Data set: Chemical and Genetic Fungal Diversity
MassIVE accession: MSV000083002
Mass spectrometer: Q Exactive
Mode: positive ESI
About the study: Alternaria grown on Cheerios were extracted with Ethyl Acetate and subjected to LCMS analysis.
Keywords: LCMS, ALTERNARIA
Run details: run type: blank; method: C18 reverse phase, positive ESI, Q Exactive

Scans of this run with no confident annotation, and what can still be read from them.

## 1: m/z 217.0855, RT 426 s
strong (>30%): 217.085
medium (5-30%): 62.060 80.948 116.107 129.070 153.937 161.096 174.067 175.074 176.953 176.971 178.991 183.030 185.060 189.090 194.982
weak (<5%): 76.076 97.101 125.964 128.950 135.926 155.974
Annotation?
Tentative composition C13H13O3+. This spectrum alone may not be enough to confirm it.

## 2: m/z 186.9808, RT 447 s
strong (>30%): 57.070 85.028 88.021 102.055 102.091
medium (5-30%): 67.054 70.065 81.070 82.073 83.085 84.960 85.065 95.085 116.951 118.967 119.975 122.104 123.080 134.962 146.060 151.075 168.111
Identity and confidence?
No annotation.

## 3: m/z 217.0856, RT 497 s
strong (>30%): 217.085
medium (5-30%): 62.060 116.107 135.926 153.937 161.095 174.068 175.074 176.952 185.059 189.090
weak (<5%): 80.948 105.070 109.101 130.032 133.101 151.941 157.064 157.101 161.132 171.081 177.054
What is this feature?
Tentative composition C13H13O3+.

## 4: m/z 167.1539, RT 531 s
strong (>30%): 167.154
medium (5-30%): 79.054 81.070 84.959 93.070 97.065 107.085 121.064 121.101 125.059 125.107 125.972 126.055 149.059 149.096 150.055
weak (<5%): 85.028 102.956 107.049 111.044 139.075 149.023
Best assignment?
Tentative composition C10H19N2+.

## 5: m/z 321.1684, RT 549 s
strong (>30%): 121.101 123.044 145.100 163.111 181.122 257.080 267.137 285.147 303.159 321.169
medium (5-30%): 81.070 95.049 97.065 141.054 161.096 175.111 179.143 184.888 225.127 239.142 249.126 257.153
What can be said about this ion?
Likely formula C18H24O5 ([M+H]+, ion C18H25O5+).
Peak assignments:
321.169: C18H25O5+ precursor
303.159: C18H23O4+
285.147: C18H21O3+
267.137: C18H19O2+
257.153: C17H21O2+
249.126: C18H17O+
239.142: C17H19O+
225.127: C16H17O+
181.122: C11H17O2+
179.143: C12H19O+
175.111: C12H15O+
163.111: C11H15O+
161.096: C11H13O+
145.100: C11H13+
141.054: C7H9O3+
123.044: C7H7O2+
121.101: C9H13+
97.065: C6H9O+
95.049: C6H7O+
81.070: C6H9+

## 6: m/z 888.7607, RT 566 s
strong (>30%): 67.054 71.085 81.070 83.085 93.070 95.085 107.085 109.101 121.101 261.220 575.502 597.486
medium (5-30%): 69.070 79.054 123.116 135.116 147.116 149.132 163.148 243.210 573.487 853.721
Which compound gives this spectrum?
Tentative composition C55H102NO7+.
Peak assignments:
575.502: C37H67O4+
573.487: C37H65O4+
261.220: C18H29O+
243.210: C18H27+
163.148: C12H19+
149.132: C11H17+
147.116: C11H15+
135.116: C10H15+
123.116: C9H15+
121.101: C9H13+
109.101: C8H13+
107.085: C8H11+
95.085: C7H11+
93.070: C7H9+
83.085: C6H11+
81.070: C6H9+
79.054: C6H7+
71.085: C5H11+
69.070: C5H9+
67.054: C5H7+

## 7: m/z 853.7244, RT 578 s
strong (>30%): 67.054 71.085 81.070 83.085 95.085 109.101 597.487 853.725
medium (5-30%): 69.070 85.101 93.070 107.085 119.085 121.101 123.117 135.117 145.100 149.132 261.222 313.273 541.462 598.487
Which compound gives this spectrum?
Likely formula C53H98O6 ([M+Na]+, ion C53H98NaO6+).
Peak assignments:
853.725: C53H98NaO6+ precursor
313.273: C19H37O3+
149.132: C11H17+
145.100: C11H13+
135.117: C10H15+
123.117: C9H15+
121.101: C9H13+
119.085: C9H11+
109.101: C8H13+
107.085: C8H11+
95.085: C7H11+
93.070: C7H9+
85.101: C6H13+
83.085: C6H11+
81.070: C6H9+
71.085: C5H11+
69.070: C5H9+
67.054: C5H7+

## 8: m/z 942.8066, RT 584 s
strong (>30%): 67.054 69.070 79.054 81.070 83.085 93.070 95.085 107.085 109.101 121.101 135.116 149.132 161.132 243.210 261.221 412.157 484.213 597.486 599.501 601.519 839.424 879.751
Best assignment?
Tentative composition C59H108NO7+.
Peak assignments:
601.519: C39H69O4+
599.501: C39H67O4+
597.486: C39H65O4+
261.221: C18H29O+
243.210: C18H27+
161.132: C12H17+
149.132: C11H17+
135.116: C10H15+
121.101: C9H13+
109.101: C8H13+
107.085: C8H11+
95.085: C7H11+
93.070: C7H9+
83.085: C6H11+
81.070: C6H9+
79.054: C6H7+
69.070: C5H9+
67.054: C5H7+
